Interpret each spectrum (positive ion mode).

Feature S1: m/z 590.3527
Dominant (above 70% of base peak)	590.354 [precursor]
Major (30-70%)	491.285 [C23H40N4NaO6+ (C5H9NO lost)]
Minor (10-30%)	420.248 [C20H35N3NaO5+]
Trace (below 10%)	307.164,374.242 [C19H33N3NaO3+],227.180 [C17H23+],143.971,110.870
Identity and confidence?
C28H49N5NaO7+; most likely C28H49N5O7 as [M+Na]+. No structure assigned. RT 9.1 min.

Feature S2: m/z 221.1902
Dominant (above 70% of base peak)	93.070 [C7H9+],203.144,161.133 [C12H17+ (C3H8O lost)]
Major (30-70%)	95.049 [C6H7O+],221.190 [precursor],121.101 [C9H13+],90.977,119.086 [C9H11+],133.101 [C10H13+ (C5H12O lost)],147.117 [C11H15+ (C4H10O lost)],135.117 [C10H15+ (C5H10O lost)],175.149 [C13H19+ (C2H6O lost)],105.070 [C8H9+],161.096,137.060,107.086 [C8H11+],163.112 [C11H15O+ (C4H10 lost)],109.065 [C7H9O+]
Best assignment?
C15H25O+; most likely C15H24O as [M+H]+. No structure assigned. RT 9.1 min.

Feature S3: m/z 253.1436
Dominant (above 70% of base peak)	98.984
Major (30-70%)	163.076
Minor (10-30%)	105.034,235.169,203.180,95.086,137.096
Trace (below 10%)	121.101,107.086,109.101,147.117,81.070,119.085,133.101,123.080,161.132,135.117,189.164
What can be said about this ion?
C14H21O4+; most likely C14H20O4 as [M+H]+. No structure assigned. RT 9.5 min.

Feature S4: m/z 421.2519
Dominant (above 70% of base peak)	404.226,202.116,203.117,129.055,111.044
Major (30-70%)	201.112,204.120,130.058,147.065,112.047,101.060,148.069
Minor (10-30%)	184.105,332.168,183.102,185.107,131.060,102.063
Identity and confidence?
Reads as magnesium adduct ion (MgC18H39NO8+). RT 9.6 min.

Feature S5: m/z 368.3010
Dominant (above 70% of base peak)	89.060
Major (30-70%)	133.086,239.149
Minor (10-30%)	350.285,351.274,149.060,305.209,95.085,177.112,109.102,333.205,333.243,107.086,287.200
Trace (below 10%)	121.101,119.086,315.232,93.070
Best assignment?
Precursor loses NH3 to 351.274. Small ions: 133.086 C6H13O3+, 121.101 C9H13+, 119.086 C9H11+, 109.102 C8H13+, 107.086 C8H11+, 95.085 C7H11+, 93.070 C7H9+, 89.060 C4H9O2+. No confident formula. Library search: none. RT 9.7 min.

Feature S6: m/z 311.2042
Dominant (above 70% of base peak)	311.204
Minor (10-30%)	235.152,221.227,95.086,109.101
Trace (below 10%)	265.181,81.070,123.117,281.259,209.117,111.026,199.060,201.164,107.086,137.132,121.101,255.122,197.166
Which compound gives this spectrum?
Small ions: 137.132 C10H17+, 123.117 C9H15+, 121.101 C9H13+, 109.101 C8H13+, 107.086 C8H11+, 95.086 C7H11+, 81.070 C6H9+. Ranked ion formulas (unconfirmed): C18H31O2S+ 0.30. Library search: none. RT 9.8 min.

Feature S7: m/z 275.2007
Dominant (above 70% of base peak)	275.198 [precursor]
Major (30-70%)	175.058,215.089,257.190 [C18H25O+ (H2O lost)],257.153,201.074,161.042,95.086 [C7H11+]
Minor (10-30%)	217.123 [C14H17O2+ (C4H10 lost)],229.159 [C16H21O+ (C2H6O lost)],81.070 [C6H9+],189.073,109.101 [C8H13+],215.144 [C15H19O+ (C3H8O lost)],159.117 [C12H15+],145.101 [C11H13+],119.086 [C9H11+],133.101 [C10H13+]
Best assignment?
Composition C18H27O2+; not identified further. RT 9.9 min.

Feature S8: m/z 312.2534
Dominant (above 70% of base peak)	277.216 [C18H29O2+ (H2O + NH3 lost)],161.133 [C12H17+]
Major (30-70%)	267.178,259.206 [C18H27O+ (2 H2O + NH3 lost)]
Minor (10-30%)	295.227 [C18H31O3+ (NH3 lost)],163.112 [C11H15O+],95.086 [C7H11+],81.070 [C6H9+],119.086 [C9H11+],121.101 [C9H13+],147.117 [C11H15+],109.101 [C8H13+],217.196 [C16H25+ (C2H9NO3 lost)],277.180,295.191,133.102 [C10H13+],99.080 [C6H11O+],270.185
Which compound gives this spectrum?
C18H34NO3+; most likely C18H30O3 as [M+NH4]+. No structure assigned. RT 10.0 min.

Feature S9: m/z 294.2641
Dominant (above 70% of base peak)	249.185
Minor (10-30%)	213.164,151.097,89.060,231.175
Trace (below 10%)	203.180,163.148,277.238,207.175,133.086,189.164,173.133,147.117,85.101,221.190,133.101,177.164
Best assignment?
C15H36NO4+; most likely C15H32O4 as [M+NH4]+. No structure assigned. Some main peaks are unassigned, so the spectrum may be mixed. RT 10.0 min.

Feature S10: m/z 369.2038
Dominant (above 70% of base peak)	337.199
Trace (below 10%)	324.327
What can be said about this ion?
Composition C21H30NaO4+; not identified further. This ion alone may not settle the call. Some main peaks are unassigned, so the spectrum may be mixed. RT 10.0 min.

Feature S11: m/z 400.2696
Dominant (above 70% of base peak)	365.234
Major (30-70%)	95.085 [C7H11+],121.101 [C9H13+],297.298
Minor (10-30%)	93.070 [C7H9+],145.086 [C7H13O3+],135.117 [C10H15+],81.070 [C6H9+],123.117 [C9H15+],107.086 [C8H11+],145.101 [C11H13+],149.060 [C9H9O2+],133.101 [C10H13+],123.081 [C8H11O+],161.096 [C11H13O+],359.220,273.186 [C18H25O2+],291.195 [C18H27O3+]
What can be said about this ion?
C21H38NO6+; most likely C21H34O6 as [M+NH4]+. No structure assigned. RT 10.0 min.

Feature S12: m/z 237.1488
Dominant (above 70% of base peak)	201.164,161.133 [C12H17+ (C2H4O3 lost)]
Major (30-70%)	95.086 [C7H11+],219.174,121.101 [C9H13+],93.070 [C7H9+],159.117 [C12H15+ (C2H6O3 lost)],237.148 [precursor],145.101 [C11H13+ (C3H8O3 lost)],81.070 [C6H9+],107.086 [C8H11+],119.086 [C9H11+],105.070 [C8H9+],109.101 [C8H13+],123.081 [C8H11O+]
Minor (10-30%)	133.101 [C10H13+],149.132 [C11H17+ (C3H4O3 lost)],179.143 [C12H19O+ (C2H2O2 lost)]
What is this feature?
Composition C14H21O3+; not identified further. RT 10.1 min.

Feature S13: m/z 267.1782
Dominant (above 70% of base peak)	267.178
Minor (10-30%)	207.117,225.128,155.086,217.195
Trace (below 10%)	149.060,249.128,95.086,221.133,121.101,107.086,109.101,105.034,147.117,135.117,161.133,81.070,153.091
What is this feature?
Small ions: 161.133 C12H17+, 147.117 C11H15+, 135.117 C10H15+, 121.101 C9H13+, 109.101 C8H13+, 107.086 C8H11+, 95.086 C7H11+, 81.070 C6H9+. No confident formula. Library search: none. RT 10.1 min.

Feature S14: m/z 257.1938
Dominant (above 70% of base peak)	257.194 [precursor]
Minor (10-30%)	95.086 [C7H11+],239.143
Trace (below 10%)	109.101 [C8H13+],81.070 [C6H9+],197.133,123.117 [C9H15+],97.101 [C7H13+],83.086 [C6H11+],77.006 [C2H5OS+],111.117 [C8H15+],137.133 [C10H17+],133.068 [C6H13OS+],207.211 [C15H27+ (H2OS lost)],183.117,215.144,211.148,151.149 [C11H19+]
Which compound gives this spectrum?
C15H29OS+; most likely C15H28OS as [M+H]+. No structure assigned. RT 10.3 min.

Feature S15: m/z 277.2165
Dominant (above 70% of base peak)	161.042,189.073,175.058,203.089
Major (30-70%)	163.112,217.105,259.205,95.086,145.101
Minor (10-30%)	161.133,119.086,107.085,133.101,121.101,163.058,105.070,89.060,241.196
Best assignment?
Composition C18H29O2+; not identified further. Possibly formed in the source. RT 10.3 min.

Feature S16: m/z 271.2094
Dominant (above 70% of base peak)	271.209 [precursor]
Minor (10-30%)	253.159,95.086 [C7H11+]
Trace (below 10%)	109.101 [C8H13+],81.070 [C6H9+],123.117 [C9H15+],97.101 [C7H13+],83.086 [C6H11+],137.133 [C10H17+],211.149,111.117 [C8H15+],77.006 [C2H5OS+],133.068 [C6H13OS+],151.148 [C11H19+],229.159,225.164,169.102,125.133 [C9H17+]
What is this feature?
C16H31OS+; most likely C16H30OS as [M+H]+. No structure assigned. RT 10.4 min.

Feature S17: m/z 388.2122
Dominant (above 70% of base peak)	163.076 [C10H11O2+]
Major (30-70%)	156.102 [C8H14NO2+],109.102 [C8H13+]
Minor (10-30%)	353.252,353.210,81.070 [C6H9+],95.086 [C7H11+],105.034 [C7H5O+],343.268,107.086 [C8H11+],121.102 [C9H13+],207.138 [C13H19O2+],347.218,93.070 [C7H9+],128.070 [C6H10NO2+],149.060 [C9H9O2+],135.117 [C10H15+],145.101 [C11H13+]
What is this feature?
Ion formula probably C22H30NO5+. RT 10.5 min.

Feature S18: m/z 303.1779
Dominant (above 70% of base peak)	303.179 [precursor]
Minor (10-30%)	175.058,229.105 [C7H13N6O3+ (C4H10O lost)],189.074
Trace (below 10%)	95.086 [C7H11+],215.089 [C6H11N6O3+ (C5H12O lost)],285.223,161.042,109.101,81.070 [C6H9+],243.120 [C8H15N6O3+ (C3H8O lost)],243.174,203.089,201.074,107.086,123.117,121.101,135.117
Which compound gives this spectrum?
Ion formula probably C11H23N6O4+. This spectrum alone may not be enough to confirm it. RT 10.6 min.

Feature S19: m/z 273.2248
Dominant (above 70% of base peak)	273.225 [precursor]
Minor (10-30%)	83.086 [C6H11+],77.006 [C2H5OS+]
Trace (below 10%)	97.101 [C7H13+],85.101 [C6H13+],91.021 [C3H7OS+],95.086 [C7H11+],111.117 [C8H15+],255.174,157.102,255.212,81.070 [C6H9+],143.086,109.101 [C8H13+],87.026 [C4H7S+],147.084 [C7H15OS+],105.037 [C4H9OS+],85.065 [C5H9O+]
Identity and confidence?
C16H33OS+; most likely C16H32OS as [M+H]+. No structure assigned. RT 10.8 min.

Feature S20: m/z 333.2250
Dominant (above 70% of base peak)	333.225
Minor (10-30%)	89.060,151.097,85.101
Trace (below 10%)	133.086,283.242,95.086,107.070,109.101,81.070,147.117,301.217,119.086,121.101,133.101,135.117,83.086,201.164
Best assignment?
Small ions: 151.097 C6H15O4+, 147.117 C11H15+, 133.086 C6H13O3+, 109.101 C8H13+, 107.070 C4H11O3+, 95.086 C7H11+, 89.060 C4H9O2+, 85.101 C6H13+, 81.070 C6H9+. No confident formula. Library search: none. RT 11.0 min.

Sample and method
Source given for the study: environmental samples
Instrument: Q Exactive
Study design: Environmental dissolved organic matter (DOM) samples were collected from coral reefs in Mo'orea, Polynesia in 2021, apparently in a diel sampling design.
Material: reef water dissolved organic matter
Setting: coral reef
Project: Moorea2021 Diel PearlJam Recharge
Keywords: Coral reefs, DOM
